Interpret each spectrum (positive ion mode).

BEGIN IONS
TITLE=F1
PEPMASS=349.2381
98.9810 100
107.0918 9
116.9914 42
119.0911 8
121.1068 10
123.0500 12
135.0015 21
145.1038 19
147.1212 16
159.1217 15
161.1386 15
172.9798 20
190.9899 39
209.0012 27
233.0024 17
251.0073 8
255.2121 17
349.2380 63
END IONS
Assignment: Best ion formula, uncertain: C21H33O4+. This scan alone may not settle the call. Much of the strong signal is not assigned to this ion. Observed at 6.9 min.

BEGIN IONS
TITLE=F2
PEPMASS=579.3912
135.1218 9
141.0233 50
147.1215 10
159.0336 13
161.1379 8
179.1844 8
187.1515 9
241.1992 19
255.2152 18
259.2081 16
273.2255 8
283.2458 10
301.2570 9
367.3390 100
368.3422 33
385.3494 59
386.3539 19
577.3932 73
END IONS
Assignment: Ion formula C33H55O8+; adduct and structure open. Observed at 6.9 min.

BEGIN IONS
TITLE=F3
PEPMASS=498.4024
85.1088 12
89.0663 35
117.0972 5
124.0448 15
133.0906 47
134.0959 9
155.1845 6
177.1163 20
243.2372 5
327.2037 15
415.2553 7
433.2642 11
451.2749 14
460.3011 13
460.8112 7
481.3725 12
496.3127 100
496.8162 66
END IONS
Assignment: Best ion formula, uncertain: C25H56NO8+. Much of the strong signal is not assigned to this ion. Observed at 7.1 min.

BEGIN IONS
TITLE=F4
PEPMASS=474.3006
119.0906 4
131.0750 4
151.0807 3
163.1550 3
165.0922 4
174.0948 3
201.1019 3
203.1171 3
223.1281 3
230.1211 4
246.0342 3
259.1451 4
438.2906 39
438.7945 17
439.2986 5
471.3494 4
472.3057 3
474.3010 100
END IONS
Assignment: Small ions: 163.1550 C6H19N4O+. Observed at 7.2 min.

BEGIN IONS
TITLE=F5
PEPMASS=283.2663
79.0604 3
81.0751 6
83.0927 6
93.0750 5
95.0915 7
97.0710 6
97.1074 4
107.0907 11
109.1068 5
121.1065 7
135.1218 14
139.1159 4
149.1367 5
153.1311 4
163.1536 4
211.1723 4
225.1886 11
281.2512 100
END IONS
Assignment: Best ion formula, uncertain: C18H35O2+. Much of the strong signal is not assigned to this ion. Observed at 7.2 min.

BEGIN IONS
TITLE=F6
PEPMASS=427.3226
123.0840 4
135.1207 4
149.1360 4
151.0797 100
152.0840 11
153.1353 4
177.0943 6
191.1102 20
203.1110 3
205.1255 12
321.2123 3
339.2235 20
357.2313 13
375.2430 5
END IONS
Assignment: Best ion formula, uncertain: C28H43O3+. Much of the strong signal is not assigned to this ion. Observed at 7.3 min.

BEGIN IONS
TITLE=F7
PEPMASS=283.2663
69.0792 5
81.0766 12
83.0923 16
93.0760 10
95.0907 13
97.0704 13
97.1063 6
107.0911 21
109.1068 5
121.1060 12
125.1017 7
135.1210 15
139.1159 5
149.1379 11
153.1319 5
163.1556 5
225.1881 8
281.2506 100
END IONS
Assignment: Best ion formula, uncertain: C18H35O2+. Much of the strong signal is not assigned to this ion. Observed at 7.3 min.

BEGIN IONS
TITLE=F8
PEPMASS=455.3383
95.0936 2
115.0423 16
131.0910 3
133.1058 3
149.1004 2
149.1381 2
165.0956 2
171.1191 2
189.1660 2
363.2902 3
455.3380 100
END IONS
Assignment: Best ion formula, uncertain: C24H48NaO6+. This scan alone may not settle the call. Observed at 7.3 min.

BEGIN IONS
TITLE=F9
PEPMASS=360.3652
91.0599 51
92.0622 4
268.2656 4
268.3041 84 C18H38N+
269.3060 17
360.3651 100 C25H46N+ precursor
END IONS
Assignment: Tentatively Cetalkonium, CCCCCCCCCCCCCCCC[N+](C)(C)Cc1ccccc1 or a related isomer (C25H46N, [M]+). Likely class: Benzene and substituted derivatives. This scan alone may not settle the call. Estimated probability 0.62. Observed at 7.5 min.
Ranked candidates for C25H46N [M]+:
  Cetalkonium, CCCCCCCCCCCCCCCC[N+](C)(C)Cc1ccccc1 (0.62)
  benzyl-diethyl-tetradecylazanium, CCCCCCCCCCCCCC[N+](CC)(CC)Cc1ccccc1 (0.03)
  not listed (0.35)

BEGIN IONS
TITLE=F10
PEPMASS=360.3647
91.0600 52
92.0632 3
268.3032 76 C18H38N+
269.3073 17
360.3648 100 C25H46N+ precursor
END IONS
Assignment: Tentatively Cetalkonium, CCCCCCCCCCCCCCCC[N+](C)(C)Cc1ccccc1 or a related isomer (C25H46N, [M]+). Likely class: Benzene and substituted derivatives. This scan alone may not settle the call. Estimated probability 0.59. Observed at 7.6 min.
Ranked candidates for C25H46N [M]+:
  Cetalkonium, CCCCCCCCCCCCCCCC[N+](C)(C)Cc1ccccc1 (0.59)
  benzyl-diethyl-tetradecylazanium, CCCCCCCCCCCCCC[N+](CC)(CC)Cc1ccccc1 (0.03)
  not listed (0.38)

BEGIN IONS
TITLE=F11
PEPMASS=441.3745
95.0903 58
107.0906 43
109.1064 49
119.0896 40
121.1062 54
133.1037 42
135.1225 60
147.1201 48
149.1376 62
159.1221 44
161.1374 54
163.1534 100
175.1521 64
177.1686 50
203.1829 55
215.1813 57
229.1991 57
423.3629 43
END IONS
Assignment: Ion formula C30H49O2+; adduct and structure open. This scan alone may not settle the call. Much of the strong signal is not assigned to this ion. Observed at 7.6 min.

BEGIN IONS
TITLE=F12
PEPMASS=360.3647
91.0598 71
92.0633 5
268.3027 96 C18H38N+
269.3061 19
360.3645 100 C25H46N+ precursor
END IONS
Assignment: Tentatively Cetalkonium, CCCCCCCCCCCCCCCC[N+](C)(C)Cc1ccccc1 or a related isomer (C25H46N, [M]+). Likely class: Benzene and substituted derivatives. This scan alone may not settle the call. Estimated probability 0.53. Observed at 7.6 min.
Ranked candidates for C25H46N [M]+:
  Cetalkonium, CCCCCCCCCCCCCCCC[N+](C)(C)Cc1ccccc1 (0.53)
  not listed (0.47)

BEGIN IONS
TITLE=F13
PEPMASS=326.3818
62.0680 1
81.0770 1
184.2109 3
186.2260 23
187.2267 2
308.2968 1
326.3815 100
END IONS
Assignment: Best ion formula, uncertain: C22H48N+. This scan alone may not settle the call. Observed at 7.8 min.

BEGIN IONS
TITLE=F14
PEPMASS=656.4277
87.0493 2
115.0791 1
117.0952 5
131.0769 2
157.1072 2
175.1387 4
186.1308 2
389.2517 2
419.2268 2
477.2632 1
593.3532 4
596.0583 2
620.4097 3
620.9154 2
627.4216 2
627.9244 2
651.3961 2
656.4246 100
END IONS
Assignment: Mass differences fit 2 H2O to 620.4097. Observed at 7.9 min.

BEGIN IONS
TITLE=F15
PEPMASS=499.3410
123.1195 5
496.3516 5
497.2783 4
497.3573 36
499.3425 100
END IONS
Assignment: Best ion formula, uncertain: C29H48NaO5+. This scan alone may not settle the call. Observed at 8.1 min.

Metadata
Source: Mus musculus
Acquired on: impact
This injection: method: LC-MS C18 positive ESI, maXis Impact; time: day 24 post-infection; health: Chagas disease (infected); infection phase: post; extract: 50% methanol; treatment: Trypanosoma cruzi infection (CL+Luc); latitude and longitude as deposited: 32.84 N, 117.26 W; material: feces
MassIVE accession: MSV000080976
